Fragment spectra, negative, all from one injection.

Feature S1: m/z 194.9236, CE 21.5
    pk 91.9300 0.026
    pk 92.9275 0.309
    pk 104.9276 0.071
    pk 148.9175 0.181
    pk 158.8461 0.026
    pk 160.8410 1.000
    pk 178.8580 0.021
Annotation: Likely inorganic or metal-containing ion. RT = 0.1 min

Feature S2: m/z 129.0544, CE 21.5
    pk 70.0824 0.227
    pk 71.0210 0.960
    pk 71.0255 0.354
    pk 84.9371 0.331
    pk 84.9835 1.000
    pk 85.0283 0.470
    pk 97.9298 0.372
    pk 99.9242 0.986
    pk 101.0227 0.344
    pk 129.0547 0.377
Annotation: Neutral losses: C2H4 to 101.0227. No formula scored well. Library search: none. The spectrum may be mixed. RT = 0.2 min

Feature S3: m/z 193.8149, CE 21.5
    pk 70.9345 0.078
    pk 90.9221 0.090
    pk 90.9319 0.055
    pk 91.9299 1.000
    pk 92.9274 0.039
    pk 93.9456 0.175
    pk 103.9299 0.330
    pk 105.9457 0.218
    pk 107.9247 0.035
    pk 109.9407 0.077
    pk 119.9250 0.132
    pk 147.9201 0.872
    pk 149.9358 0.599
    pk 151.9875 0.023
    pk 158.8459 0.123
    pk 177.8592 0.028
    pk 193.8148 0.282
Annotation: Likely inorganic or metal-containing ion. The spectrum may be mixed. RT = 0.3 min

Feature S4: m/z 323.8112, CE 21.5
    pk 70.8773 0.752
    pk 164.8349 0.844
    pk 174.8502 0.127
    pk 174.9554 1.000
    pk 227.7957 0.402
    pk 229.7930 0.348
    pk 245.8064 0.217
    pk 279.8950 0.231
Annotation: Likely inorganic or metal-containing ion. RT = 0.3 min

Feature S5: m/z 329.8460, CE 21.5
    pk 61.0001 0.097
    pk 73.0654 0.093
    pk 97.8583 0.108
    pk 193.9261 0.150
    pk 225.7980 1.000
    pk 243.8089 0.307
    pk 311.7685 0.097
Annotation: Likely inorganic or metal-containing ion. RT = 0.4 min

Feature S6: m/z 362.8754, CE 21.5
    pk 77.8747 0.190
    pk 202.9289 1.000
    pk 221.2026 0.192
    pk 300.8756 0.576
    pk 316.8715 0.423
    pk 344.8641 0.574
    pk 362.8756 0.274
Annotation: Likely inorganic or metal-containing ion. RT = 0.7 min

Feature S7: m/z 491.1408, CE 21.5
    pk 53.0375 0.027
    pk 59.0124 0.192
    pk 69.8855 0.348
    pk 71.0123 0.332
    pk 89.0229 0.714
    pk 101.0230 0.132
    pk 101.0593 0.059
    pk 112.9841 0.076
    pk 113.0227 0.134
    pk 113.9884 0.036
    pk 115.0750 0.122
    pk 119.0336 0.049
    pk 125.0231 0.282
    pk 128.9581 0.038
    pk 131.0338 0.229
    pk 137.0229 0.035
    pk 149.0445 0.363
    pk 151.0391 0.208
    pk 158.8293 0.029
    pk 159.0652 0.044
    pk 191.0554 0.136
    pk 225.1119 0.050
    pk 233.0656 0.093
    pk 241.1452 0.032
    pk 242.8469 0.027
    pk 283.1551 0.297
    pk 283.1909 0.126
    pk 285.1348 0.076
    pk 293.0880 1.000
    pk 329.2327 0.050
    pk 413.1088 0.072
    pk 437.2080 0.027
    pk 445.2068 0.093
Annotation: [M+HCOO]- of C19H26O12; probably Gaultherin, COC(=O)c1ccccc1OC1OC(COC2OCC(O)C(O)C2O)C(O)C(O)C1O or a near isomer. RT = 1.0 min

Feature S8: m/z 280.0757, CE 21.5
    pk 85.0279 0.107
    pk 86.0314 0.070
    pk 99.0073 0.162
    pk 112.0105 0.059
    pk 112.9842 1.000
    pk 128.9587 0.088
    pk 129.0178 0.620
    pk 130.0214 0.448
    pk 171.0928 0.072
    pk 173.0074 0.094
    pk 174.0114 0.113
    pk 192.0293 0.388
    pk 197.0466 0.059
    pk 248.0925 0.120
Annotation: Tentative composition C10H15O9-. The selected precursor is its M+1 isotope peak. RT = 1.0 min

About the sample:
Sample origin: Solanum lycopersicum
MS platform: Thermo Q Exactive Plus Orbitrap
Study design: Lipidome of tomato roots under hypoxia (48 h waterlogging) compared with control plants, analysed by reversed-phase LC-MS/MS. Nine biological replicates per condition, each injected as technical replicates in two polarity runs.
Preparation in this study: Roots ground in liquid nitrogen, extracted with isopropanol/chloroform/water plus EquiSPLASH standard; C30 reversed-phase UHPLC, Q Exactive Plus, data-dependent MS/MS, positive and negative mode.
Run details: extract: isopropanol/chloroform/methanol lipid extraction; treatment: hypoxia (48 h waterlogging); material: roots; strain: Moneymaker; method: C30 reversed phase, negative mode
Dataset: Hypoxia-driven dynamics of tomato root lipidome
